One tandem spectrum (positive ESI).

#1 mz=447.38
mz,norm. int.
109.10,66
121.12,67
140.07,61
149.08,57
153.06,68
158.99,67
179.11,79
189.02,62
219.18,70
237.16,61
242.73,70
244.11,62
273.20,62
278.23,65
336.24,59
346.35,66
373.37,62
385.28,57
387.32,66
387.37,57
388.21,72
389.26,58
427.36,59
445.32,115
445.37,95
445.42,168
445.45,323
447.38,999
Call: Tentative composition C29H51O3+. Retention time: 746 s.

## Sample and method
The study covers: Acropora, Porites
Instrument: maXis
Study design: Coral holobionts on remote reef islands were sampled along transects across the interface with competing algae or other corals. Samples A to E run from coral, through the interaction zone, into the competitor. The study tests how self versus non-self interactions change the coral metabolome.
Run details: extract: 70% methanol; method: maXis qTOF positive mode; transect sample: B; material: coral or algae tissue disc; setting: Malden island
Title: Southern Line Islands Coral Interactions metabolome
Accession: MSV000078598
